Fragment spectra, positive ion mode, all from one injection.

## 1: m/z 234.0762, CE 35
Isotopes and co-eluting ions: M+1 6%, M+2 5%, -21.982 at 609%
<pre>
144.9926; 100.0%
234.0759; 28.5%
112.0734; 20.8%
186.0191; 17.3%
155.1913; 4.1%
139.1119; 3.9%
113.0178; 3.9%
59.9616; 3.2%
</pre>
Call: [M+Na]+ of C7H17NO4S; best candidate, uncertain: C[N+](C)(CCO)CCCS(=O)(=O)[O-]. Likely class: Organic sulfonic acids and derivatives. Confidence 0.52. RT = 1.7 min.
Structure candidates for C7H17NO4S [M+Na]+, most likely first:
C[N+](C)(CCO)CCCS(=O)(=O)[O-]: 0.52
none of these: 0.48
Peaks:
234.0759 C7H17NNaO4S+ precursor
144.9926 C3H6NaO3S+ loss of C4H11NO
112.0734 C4H11NNaO+ loss of C3H6O3S

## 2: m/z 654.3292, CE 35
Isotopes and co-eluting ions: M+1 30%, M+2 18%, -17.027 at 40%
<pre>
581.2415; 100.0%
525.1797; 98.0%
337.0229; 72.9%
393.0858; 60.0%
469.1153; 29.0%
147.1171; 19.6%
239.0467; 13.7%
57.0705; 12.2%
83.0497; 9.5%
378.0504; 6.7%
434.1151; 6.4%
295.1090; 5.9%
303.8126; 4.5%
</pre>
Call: [M+NH4]+ of C33H50O8P2, probably CC(C)(C)c1ccc(OP2(=O)OCC3(CO2)COP(=O)(Oc2ccc(C(C)(C)C)cc2C(C)(C)C)OC3)c(C(C)(C)C)c1. Likely class: Organic phosphoric acids and derivatives. Confidence 0.72. RT = 1.7 min.
Structure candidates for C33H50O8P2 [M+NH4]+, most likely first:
CC(C)(C)c1ccc(OP2(=O)OCC3(CO2)COP(=O)(Oc2ccc(C(C)(C)C)cc2C(C)(C)C)OC3)c(C(C)(C)C)c1: 0.72
none of these: 0.28
Peaks:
581.2415 C29H43O8P2+ loss of C4H11N
525.1797 C25H35O8P2+ loss of C8H19N
469.1153 C21H27O8P2+ loss of C12H27N
434.1151 C17H26NO8P2+
393.0858 C15H23O8P2+
378.0504 C13H18NO8P2+
337.0229 C11H15O8P2+
295.1090 C15H20O4P+
239.0467 C11H12O4P+
147.1171 C11H15+
83.0497 C5H7O+
57.0705 C4H9+ (*C(C)(C)C)

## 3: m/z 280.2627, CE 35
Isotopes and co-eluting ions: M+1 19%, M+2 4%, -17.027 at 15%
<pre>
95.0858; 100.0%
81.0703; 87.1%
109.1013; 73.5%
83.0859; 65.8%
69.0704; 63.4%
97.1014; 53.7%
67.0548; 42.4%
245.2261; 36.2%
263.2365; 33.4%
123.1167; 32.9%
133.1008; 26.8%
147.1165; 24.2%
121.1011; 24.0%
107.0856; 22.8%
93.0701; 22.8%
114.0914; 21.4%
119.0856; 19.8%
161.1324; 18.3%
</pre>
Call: A weak lead: FA 18:2 amide, C18H33NO, [M+H]+. Confidence 0.66. RT = 1.8 min.
Peaks:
263.2365 C18H31O+ loss of NH3
245.2261 C18H29+ loss of H2O + NH3
147.1165 C11H15+ loss of C7H19NO
133.1008 C10H13+ loss of C8H21NO
123.1167 C9H15+ loss of C9H19NO
121.1011 C9H13+ loss of C9H21NO
119.0856 C9H11+ loss of C9H23NO
114.0914 C6H12NO+ loss of C12H22
109.1013 C8H13+ loss of C10H21NO
107.0856 C8H11+ loss of C10H23NO
97.1014 C7H13+ loss of C11H21NO
95.0858 C7H11+ loss of C11H23NO
93.0701 C7H9+ loss of C11H25NO
83.0859 C6H11+ loss of C12H23NO
81.0703 C6H9+ loss of C12H25NO
69.0704 C5H9+
67.0548 C5H7+

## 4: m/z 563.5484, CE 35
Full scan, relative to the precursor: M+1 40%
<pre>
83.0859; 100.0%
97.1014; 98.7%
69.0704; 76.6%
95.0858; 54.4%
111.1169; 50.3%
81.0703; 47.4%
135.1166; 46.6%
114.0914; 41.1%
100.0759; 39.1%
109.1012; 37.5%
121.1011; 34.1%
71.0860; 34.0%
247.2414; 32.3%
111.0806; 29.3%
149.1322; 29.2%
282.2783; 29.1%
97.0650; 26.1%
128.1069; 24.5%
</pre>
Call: Ion formula C36H71N2O2+; adduct and structure open. A better scan would help confirm this. Confidence 0.98. RT = 1.8 min.
Peaks:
282.2783 C18H36NO+
247.2414 C18H31+
149.1322 C11H17+
135.1166 C10H15+
128.1069 C7H14NO+
121.1011 C9H13+
114.0914 C6H12NO+
111.1169 C8H15+
111.0806 C7H11O+
109.1012 C8H13+
100.0759 C5H10NO+
97.1014 C7H13+
97.0650 C6H9O+
95.0858 C7H11+
83.0859 C6H11+
81.0703 C6H9+
71.0860 C5H11+
69.0704 C5H9+

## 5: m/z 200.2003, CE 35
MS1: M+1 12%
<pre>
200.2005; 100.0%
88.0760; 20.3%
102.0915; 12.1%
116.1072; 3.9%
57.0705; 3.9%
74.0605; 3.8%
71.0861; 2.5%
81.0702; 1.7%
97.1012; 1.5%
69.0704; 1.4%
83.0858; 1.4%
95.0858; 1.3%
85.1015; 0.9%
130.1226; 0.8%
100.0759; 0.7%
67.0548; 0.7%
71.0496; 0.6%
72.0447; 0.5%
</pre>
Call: [M+H]+ of C12H25NO; probably Dodecanamide, CCCCCCCCCCCC(N)=O or a near isomer. Likely class: Fatty Acyls. Confidence 0.76. RT = 1.9 min.
Structure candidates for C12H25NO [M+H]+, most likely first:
Dodecanamide, CCCCCCCCCCCC(N)=O: 0.76
none of these: 0.24
Peaks:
200.2005 C12H26NO+ precursor
130.1226 C7H16NO+ loss of C5H10
116.1072 C6H14NO+ loss of C6H12
102.0915 C5H12NO+ loss of C7H14
97.1012 C7H13+ loss of C5H13NO
95.0858 C7H11+ loss of C5H15NO
88.0760 C4H10NO+ loss of C8H16
85.1015 C6H13+ loss of C6H13NO
83.0858 C6H11+ loss of C6H15NO
81.0702 C6H9+ loss of C6H17NO
74.0605 C3H8NO+ loss of C9H18
71.0861 C5H11+ loss of C7H15NO
69.0704 C5H9+ loss of C7H17NO
57.0705 C4H9+ loss of C8H17NO

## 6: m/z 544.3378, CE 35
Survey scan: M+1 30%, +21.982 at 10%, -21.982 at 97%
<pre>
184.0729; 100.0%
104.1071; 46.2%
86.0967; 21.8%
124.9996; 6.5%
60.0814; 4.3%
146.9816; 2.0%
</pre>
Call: A weak lead: LPC 20:4, C28H50NO7P, [M+H]+. Confidence 0.62. RT = 2.0 min.
Peaks:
184.0729 C5H15NO4P+
124.9996 C2H6O4P+
104.1071 C5H14NO+
86.0967 C5H12N+
60.0814 C3H10N+

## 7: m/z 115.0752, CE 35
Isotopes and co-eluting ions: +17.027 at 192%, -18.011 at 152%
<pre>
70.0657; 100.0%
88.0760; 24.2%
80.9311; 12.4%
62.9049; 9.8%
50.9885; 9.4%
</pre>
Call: Low-mass fragments fit 70.0657 C4H8N+. RT = 2.0 min

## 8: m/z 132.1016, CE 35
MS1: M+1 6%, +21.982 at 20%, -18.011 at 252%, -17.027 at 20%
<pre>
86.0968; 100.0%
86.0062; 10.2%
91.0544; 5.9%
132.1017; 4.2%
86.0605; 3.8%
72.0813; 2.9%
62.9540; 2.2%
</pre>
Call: [M+H]+ of C6H13NO2; a weak lead is Leucine, CC(C)CC(N)C(=O)O or something close to it. Likely class: Carboxylic acids and derivatives. Confidence 0.53. RT = 2.1 min.
Structure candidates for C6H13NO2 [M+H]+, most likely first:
Leucine, CC(C)CC(N)C(=O)O: 0.53
Isoleucine, CCC(C)C(N)C(=O)O: 0.09
none of these: 0.38
Peaks:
132.1017 C6H14NO2+ precursor
86.0968 C5H12N+ loss of CH2O2

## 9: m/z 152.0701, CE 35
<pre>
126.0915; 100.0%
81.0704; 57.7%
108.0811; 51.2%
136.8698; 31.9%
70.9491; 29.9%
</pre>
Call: Likely formula C8H9NO2 ([M+H]+, ion C8H10NO2+). Some main peaks are unassigned, so the spectrum may be mixed. The spectrum may be mixed. RT = 2.1 min

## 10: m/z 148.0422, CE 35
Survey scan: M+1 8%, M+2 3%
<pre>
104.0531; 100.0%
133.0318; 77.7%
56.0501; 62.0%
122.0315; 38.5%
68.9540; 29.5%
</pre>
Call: Best ion formula, uncertain: C5H10NO2S+. Confidence 0.66. RT = 2.2 min.
Structure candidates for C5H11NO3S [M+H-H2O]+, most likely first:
2-(hydroxyamino)-4-methylsulfanylbutanoic acid, CSCCC(NO)C(=O)O: 0.11
none of these: 0.89
Peaks:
104.0531 C4H10NS+ loss of CO2
56.0501 C3H6N+ loss of C2H4O2S

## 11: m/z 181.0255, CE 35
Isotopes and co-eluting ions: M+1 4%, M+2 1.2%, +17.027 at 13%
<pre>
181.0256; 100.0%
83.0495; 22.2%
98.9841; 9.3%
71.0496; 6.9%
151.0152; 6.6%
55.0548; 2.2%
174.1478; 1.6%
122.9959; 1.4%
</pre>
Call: Likely formula C5H9O5P ([M+H]+, ion C5H10O5P+). Confidence 0.70. RT = 2.3 min.
Structure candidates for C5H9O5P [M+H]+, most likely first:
O=P12OCC(CO)(CO1)CO2: 0.31
O=P1(O)OCC2(COC2)CO1 (in silico): 0.06
none of these: 0.63
Peaks:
181.0256 C5H10O5P+ precursor
151.0152 C4H8O4P+ loss of CH2O
98.9841 H4O4P+ loss of C5H6O
83.0495 C5H7O+ loss of H3PO4
71.0496 C4H7O+ loss of CH3O4P
55.0548 C4H7+ loss of CH3O5P

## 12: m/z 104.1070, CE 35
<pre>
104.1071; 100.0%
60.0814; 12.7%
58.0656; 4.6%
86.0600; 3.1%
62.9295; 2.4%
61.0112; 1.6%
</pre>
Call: [M]+ of C5H14NO; a weak lead is Choline, C[N+](C)(C)CCO or something close to it. Likely class: Organonitrogen compounds. Confidence 0.57. The spectrum may be mixed. RT = 2.4 min.
Structure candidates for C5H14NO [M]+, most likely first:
Choline, C[N+](C)(C)CCO: 0.37
none of these: 0.63
Peaks:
104.1071 C5H14NO+ precursor
60.0814 C3H10N+ loss of C2H4O
58.0656 C3H8N+ loss of C2H6O

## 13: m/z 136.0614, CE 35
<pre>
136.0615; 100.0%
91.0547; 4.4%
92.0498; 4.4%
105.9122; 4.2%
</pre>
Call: Best ion formula, uncertain: C5H6N5+. The spectrum may be mixed. RT = 2.4 min

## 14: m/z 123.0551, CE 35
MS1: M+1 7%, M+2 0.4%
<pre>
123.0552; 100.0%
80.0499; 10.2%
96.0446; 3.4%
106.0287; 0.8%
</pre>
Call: [M+H]+ of C6H6N2O; probably Nicotinamide, NC(=O)c1cccnc1 or a near isomer. Likely class: Pyridines and derivatives. Confidence 0.76. RT = 2.5 min.
Structure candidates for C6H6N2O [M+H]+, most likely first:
Nicotinamide, NC(=O)c1cccnc1: 0.46
none of these: 0.54
Peaks:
123.0552 C6H7N2O+ precursor
106.0287 C6H4NO+ loss of NH3
96.0446 C5H6NO+ loss of HCN
80.0499 C5H6N+ loss of HNCO

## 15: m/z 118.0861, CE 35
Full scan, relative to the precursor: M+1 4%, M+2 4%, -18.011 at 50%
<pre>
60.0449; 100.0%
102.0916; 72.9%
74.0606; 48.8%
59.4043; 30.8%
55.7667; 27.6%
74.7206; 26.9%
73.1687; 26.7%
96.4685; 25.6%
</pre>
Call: Ion formula C5H12NO2+; adduct and structure open. RT = 2.5 min

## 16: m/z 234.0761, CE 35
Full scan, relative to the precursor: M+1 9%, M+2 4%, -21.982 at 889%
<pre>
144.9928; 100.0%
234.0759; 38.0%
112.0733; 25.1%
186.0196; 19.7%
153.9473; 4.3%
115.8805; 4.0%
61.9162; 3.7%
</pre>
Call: [M+Na]+ of C7H17NO4S; best candidate, uncertain: C[N+](C)(CCO)CCCS(=O)(=O)[O-]. Likely class: Organic sulfonic acids and derivatives. Confidence 0.52. RT = 2.6 min.
Structure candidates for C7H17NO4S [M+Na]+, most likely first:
C[N+](C)(CCO)CCCS(=O)(=O)[O-]: 0.52
none of these: 0.48
Peaks:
234.0759 C7H17NNaO4S+ precursor
144.9928 C3H6NaO3S+ loss of C4H11NO
112.0733 C4H11NNaO+ loss of C3H6O3S

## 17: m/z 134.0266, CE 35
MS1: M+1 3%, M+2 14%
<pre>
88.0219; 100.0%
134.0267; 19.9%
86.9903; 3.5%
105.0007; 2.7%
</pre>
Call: [M+H]+ of C4H7NO2S; best candidate, uncertain: Thiazolidine-4-carboxylic acid, O=C(O)C1CSCN1. Likely class: Carboxylic acids and derivatives. Confidence 0.56. RT = 2.7 min.
Structure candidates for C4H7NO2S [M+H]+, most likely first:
Thiazolidine-4-carboxylic acid, O=C(O)C1CSCN1: 0.56
none of these: 0.44
Peaks:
134.0267 C4H8NO2S+ precursor
88.0219 C3H6NS+ loss of CH2O2

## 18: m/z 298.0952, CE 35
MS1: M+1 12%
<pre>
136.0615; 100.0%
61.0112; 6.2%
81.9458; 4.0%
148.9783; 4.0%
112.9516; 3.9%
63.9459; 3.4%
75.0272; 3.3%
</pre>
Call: [M+H]+ of C11H15N5O3S; best candidate, uncertain: 5'-methylthioadenosine, CSCC1OC(n2cnc3c(N)ncnc32)C(O)C1O. Likely class: 5'-deoxyribonucleosides. Confidence 0.65. RT = 2.8 min.
Structure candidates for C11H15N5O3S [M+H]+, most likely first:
5'-methylthioadenosine, CSCC1OC(n2cnc3c(N)ncnc32)C(O)C1O: 0.65
none of these: 0.35
Peaks:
136.0615 C5H6N5+ loss of C6H10O3S
61.0112 C2H5S+

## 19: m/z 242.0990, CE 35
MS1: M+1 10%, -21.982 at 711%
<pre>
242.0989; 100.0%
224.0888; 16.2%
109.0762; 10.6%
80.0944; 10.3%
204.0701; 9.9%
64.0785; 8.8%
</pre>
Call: Ion formula C9H17NNaO5+; adduct and structure open. A better scan would help confirm this. RT = 2.9 min

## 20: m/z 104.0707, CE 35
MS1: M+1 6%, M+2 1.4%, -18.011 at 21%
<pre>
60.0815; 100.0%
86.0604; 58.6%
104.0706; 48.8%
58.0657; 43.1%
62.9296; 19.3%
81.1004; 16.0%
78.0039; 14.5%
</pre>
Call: [M+H]+ of C4H9NO2; probably 3-aminoisobutanoic acid, CC(CN)C(=O)O or a near isomer. Likely class: Carboxylic acids and derivatives. Confidence 0.80. RT = 3.0 min.
Structure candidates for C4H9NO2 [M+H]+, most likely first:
3-aminoisobutanoic acid, CC(CN)C(=O)O: 0.35
none of these: 0.65
Peaks:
104.0706 C4H10NO2+ precursor
86.0604 C4H8NO+ loss of H2O
60.0815 C3H10N+ loss of CO2
58.0657 C3H8N+ loss of CH2O2

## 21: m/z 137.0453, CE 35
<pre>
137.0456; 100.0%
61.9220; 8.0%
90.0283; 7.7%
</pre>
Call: Ion formula C5H5N4O+; adduct and structure open. A better scan would help confirm this. RT = 3.0 min

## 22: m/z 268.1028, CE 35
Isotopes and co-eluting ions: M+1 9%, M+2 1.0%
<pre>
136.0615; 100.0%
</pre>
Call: [M+H]+ of C10H13N5O4, probably Adenosine, Nc1ncnc2c1ncn2C1OC(CO)C(O)C1O. Confidence 0.81. RT = 3.2 min.
Structure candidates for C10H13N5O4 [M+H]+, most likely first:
Adenosine, Nc1ncnc2c1ncn2C1OC(CO)C(O)C1O: 0.81
none of these: 0.19
Peaks:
136.0615 C5H6N5+ protonated adenine

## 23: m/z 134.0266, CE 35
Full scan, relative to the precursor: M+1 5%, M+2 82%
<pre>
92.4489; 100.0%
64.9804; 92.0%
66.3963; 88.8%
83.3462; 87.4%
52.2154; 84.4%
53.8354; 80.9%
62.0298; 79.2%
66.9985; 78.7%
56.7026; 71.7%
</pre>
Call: Best ion formula, uncertain: C4H8NO2S+. Some main peaks are unassigned, so the spectrum may be mixed. RT = 3.2 min

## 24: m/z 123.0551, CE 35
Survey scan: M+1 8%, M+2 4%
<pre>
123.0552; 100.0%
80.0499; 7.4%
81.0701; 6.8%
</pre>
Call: [M+H]+ of C6H6N2O; a weak lead is Nicotinamide, NC(=O)c1cccnc1 or something close to it. Likely class: Pyridines and derivatives. Confidence 0.62. RT = 3.3 min.
Structure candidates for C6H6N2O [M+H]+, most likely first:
Nicotinamide, NC(=O)c1cccnc1: 0.37
none of these: 0.63
Peaks:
123.0552 C6H7N2O+ precursor
80.0499 C5H6N+ loss of HNCO

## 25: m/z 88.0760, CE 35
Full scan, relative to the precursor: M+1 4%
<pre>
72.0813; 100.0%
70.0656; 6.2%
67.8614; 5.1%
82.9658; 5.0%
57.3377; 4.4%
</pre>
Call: Ion formula C4H10NO+; adduct and structure open. RT = 3.3 min

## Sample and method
Organism or sample type: Mus musculus
MS platform: Thermo Q Exactive Orbitrap
Study design: Atlas of fetal mouse metabolism during mid-to-late gestation in normal and diabetic (Akita) pregnancy using 13C-glucose infusion. Fetal tissues were harvested at several embryonic days and infusion time points. This dataset covers placenta samples from wild type and Akita dams.
Sample metadata: material: placenta; method: HILIC, polarity switching, 13C-glucose tracing; genotype: Akita (diabetic dam); chromatography: HILIC; SeQuant ZIC-HILIC (150 x 2.1mm,5um)
Data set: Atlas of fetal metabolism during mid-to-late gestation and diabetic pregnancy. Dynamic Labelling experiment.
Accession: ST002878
